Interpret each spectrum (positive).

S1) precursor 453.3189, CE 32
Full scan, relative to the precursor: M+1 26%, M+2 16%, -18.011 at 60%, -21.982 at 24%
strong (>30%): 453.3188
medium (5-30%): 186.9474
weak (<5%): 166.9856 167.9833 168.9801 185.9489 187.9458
Ion formula C24H46NaO6+; adduct and structure open. Another ion of the same compound would help confirm this. Elutes at 996 s.

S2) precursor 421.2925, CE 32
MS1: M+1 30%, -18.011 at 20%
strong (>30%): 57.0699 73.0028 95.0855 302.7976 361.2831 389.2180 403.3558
Ion formula probably C23H42NaO5+. Another ion of the same compound would help confirm this. Elutes at 996 s.

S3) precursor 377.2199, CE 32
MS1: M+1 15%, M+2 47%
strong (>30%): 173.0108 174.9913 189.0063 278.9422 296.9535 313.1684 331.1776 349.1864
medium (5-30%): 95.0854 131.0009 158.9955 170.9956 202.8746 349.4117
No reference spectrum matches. Tentative formulas, best first: C18H34ClN2O4+, score 0.13. Neutral losses: C2H6O to 331.1776. Small ions: 95.0854 C7H11+. Elutes at 996 s.

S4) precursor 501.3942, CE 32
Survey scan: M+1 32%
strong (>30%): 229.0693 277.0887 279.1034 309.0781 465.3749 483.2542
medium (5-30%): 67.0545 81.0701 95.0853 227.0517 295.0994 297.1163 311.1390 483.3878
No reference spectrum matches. No formula scored well. Small ions: 95.0853 C7H11+, 81.0701 C6H9+, 67.0545 C5H7+. Elutes at 996 s.

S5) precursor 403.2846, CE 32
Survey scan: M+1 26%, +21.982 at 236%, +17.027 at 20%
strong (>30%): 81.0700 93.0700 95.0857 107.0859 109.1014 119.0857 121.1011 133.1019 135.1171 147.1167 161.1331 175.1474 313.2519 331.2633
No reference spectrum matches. Tentative formulas, best first: C25H39O4+, score 0.85. If right, neutral C25H38O4, [M+H]+. Small ions: 161.1331 C12H17+, 121.1011 C9H13+, 119.0857 C9H11+, 95.0857 C7H11+, 81.0700 C6H9+. Elutes at 997 s.

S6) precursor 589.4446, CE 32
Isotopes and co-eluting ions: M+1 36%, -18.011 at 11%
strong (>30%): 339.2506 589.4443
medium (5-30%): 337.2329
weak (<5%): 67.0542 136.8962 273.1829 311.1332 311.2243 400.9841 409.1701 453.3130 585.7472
Ion formula probably C34H62NaO6+. A better scan would help confirm this. (p = 0.80). Elutes at 997 s.

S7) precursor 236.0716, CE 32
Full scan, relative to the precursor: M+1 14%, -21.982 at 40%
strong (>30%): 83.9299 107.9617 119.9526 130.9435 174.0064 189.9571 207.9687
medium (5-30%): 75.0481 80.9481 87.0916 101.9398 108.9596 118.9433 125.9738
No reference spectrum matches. No formula scored well. Small ions: 87.0916 C4H11N2+. Elutes at 998 s.

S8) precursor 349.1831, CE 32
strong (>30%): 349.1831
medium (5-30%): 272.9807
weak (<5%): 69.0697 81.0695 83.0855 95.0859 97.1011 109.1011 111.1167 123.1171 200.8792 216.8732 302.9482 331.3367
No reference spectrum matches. No formula scored well. Small ions: 123.1171 C9H15+, 109.1011 C8H13+, 97.1011 C7H13+, 95.0859 C7H11+, 81.0695 C6H9+. The spectrum may be mixed. Elutes at 998 s.

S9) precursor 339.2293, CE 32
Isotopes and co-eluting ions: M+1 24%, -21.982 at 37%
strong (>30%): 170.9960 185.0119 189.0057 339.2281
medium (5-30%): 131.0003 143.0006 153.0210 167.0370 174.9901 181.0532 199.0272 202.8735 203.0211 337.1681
Ion formula C21H32NaO2+; adduct and structure open. Another ion of the same compound would help confirm this. Some main peaks are unassigned, so the spectrum may be mixed. Elutes at 998 s.

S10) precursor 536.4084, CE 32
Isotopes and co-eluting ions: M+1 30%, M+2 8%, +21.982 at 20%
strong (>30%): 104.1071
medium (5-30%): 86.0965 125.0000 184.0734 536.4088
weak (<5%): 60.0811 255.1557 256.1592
Likely the lipid LPC O-20:1 (C28H58NO6P, [M+H]+). (p = 0.87). Elutes at 999 s.

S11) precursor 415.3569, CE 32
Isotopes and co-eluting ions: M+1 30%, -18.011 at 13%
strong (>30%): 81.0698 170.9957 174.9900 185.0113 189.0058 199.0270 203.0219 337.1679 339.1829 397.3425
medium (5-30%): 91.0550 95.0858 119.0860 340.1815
Ion formula C28H47O2+; adduct and structure open. A better scan would help confirm this. Elutes at 999 s.

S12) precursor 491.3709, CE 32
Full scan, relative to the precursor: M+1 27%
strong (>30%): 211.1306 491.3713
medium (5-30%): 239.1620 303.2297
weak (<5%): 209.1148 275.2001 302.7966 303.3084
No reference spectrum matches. Tentative formulas, best first: C28H52NaO5+, score 0.13. Elutes at 1000 s.

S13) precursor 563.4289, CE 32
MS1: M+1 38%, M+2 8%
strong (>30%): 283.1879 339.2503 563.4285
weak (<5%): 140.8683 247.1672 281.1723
Ion formula probably C32H60NaO6+. (p = 0.67). Elutes at 1000 s.

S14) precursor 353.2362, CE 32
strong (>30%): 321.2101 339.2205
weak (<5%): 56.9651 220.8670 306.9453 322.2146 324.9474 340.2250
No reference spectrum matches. Tentative formulas, best first: C17H37O5S+, score 0.09. Neutral losses: CH4O to 321.2101. The spectrum may be mixed. Elutes at 1000 s.

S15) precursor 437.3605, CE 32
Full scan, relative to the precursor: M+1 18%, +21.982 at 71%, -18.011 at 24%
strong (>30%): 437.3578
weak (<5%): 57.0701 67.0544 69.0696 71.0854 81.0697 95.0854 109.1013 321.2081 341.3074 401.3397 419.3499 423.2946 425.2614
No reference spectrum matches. No formula scored well. Neutral losses: H2O to 419.3499, 2 H2O to 401.3397. Small ions: 109.1013 C8H13+, 95.0854 C7H11+, 81.0697 C6H9+, 71.0854 C5H11+, 57.0701 C4H9+. Elutes at 1000 s.

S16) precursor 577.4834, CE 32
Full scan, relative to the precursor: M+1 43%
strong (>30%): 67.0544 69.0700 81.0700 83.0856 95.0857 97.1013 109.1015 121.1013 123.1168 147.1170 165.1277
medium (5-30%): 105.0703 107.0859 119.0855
Ion formula C36H65O5+; adduct and structure open. A better scan would help confirm this. (p = 0.91). Elutes at 1001 s.

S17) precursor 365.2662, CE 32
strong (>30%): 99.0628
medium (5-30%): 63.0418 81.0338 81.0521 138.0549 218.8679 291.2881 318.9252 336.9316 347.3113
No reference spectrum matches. No formula scored well. Small ions: 138.0549 C7H8NO2+, 81.0338 C5H5O+. Elutes at 1001 s.

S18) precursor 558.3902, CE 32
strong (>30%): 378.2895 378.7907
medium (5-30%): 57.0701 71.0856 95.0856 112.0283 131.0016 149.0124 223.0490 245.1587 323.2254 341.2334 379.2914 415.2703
Ion formula C28H58NNaO6P+; adduct and structure open. Another ion of the same compound would help confirm this. Elutes at 1001 s.

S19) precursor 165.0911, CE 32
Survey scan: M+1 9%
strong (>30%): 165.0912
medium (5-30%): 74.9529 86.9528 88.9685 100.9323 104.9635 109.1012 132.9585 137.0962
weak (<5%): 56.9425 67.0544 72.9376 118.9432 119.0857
Reads as inorganic or metal-containing ion. (p = 0.80). Elutes at 1001 s.

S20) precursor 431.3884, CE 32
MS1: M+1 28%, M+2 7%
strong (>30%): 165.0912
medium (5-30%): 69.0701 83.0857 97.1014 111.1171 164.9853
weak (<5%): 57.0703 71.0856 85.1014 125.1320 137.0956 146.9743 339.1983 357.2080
[M+H]+ of C29H50O2; a weak lead is alpha-Tocopherol, Cc1c(C)c2c(c(C)c1O)CCC(C)(CCCC(C)CCCC(C)CCCC(C)C)O2 or something close to it. Likely class: Prenol lipids. (p = 0.51). Elutes at 1001 s.
Ranked candidates for C29H50O2 [M+H]+: alpha-Tocopherol, Cc1c(C)c2c(c(C)c1O)CCC(C)(CCCC(C)CCCC(C)CCCC(C)C)O2 51%; COc1cc2c(c(C)c1C)OC(C)(CCCC(C)CCCC(C)CCCC(C)C)CC2 3%; something else 46%

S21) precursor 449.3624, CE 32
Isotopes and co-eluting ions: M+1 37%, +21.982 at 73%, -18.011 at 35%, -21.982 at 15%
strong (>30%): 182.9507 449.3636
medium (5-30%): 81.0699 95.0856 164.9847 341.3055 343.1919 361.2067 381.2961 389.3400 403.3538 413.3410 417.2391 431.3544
Ion formula C28H49O4+; adduct and structure open. A better scan would help confirm this. Elutes at 1002 s.

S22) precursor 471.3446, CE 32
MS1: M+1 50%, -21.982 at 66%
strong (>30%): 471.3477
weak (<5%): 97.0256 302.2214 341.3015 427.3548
Ion formula probably C28H48NaO4+. (p = 0.51). Elutes at 1003 s.

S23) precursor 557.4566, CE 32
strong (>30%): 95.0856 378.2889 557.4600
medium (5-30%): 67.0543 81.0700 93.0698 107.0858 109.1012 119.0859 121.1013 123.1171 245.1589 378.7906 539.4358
Ion formula probably C36H61O4+. Another ion of the same compound would help confirm this. (p = 0.87) The spectrum may be mixed. Elutes at 1003 s.

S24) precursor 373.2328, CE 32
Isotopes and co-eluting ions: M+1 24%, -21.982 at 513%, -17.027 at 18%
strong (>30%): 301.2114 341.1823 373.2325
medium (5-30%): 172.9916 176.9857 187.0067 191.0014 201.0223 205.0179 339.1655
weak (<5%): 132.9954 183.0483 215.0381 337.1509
Probably not a sample metabolite as such: calcium adduct ion, CaC18H39NO2S+. (p = 0.63). Elutes at 1003 s.

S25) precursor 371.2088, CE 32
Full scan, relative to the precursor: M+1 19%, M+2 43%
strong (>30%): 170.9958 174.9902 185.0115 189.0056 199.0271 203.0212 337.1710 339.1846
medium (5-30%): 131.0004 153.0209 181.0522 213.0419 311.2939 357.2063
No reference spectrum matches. Tentative formulas, best first: C18H32N2O4P+, score 0.14. Elutes at 1003 s.

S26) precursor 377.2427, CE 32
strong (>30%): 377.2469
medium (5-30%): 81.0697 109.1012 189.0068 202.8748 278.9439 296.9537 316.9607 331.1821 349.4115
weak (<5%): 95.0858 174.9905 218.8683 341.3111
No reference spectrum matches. No formula scored well. Small ions: 109.1012 C8H13+, 95.0858 C7H11+, 81.0697 C6H9+. The spectrum may be mixed. Elutes at 1004 s.

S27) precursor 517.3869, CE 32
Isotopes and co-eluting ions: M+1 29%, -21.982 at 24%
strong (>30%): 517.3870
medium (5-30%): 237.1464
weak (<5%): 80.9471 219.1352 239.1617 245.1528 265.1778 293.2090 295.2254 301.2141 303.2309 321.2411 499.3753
Ion formula probably C30H54NaO5+. (p = 0.57). Elutes at 1005 s.

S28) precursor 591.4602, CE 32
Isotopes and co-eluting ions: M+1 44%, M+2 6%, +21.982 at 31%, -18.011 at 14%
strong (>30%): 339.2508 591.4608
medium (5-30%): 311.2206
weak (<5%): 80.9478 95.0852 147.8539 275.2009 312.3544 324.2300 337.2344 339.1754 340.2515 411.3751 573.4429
Ion formula probably C34H64NaO6+. (p = 0.61). Elutes at 1006 s.

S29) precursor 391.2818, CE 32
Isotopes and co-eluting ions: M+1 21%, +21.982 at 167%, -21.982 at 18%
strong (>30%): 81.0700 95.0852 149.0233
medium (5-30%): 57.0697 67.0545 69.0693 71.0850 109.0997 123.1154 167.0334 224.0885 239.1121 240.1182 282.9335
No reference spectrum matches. No formula scored well. Small ions: 95.0852 C7H11+, 81.0700 C6H9+, 71.0850 C5H11+, 67.0545 C5H7+, 57.0697 C4H9+. Elutes at 1006 s.

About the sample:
Sample origin: Homo sapiens
Instrument: Thermo Q Exactive HF-X Orbitrap
Study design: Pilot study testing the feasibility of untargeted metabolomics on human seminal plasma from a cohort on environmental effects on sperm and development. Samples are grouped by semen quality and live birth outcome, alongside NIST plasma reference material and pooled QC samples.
Run type: standard
Material: NIST SRM 1950 blood plasma
Run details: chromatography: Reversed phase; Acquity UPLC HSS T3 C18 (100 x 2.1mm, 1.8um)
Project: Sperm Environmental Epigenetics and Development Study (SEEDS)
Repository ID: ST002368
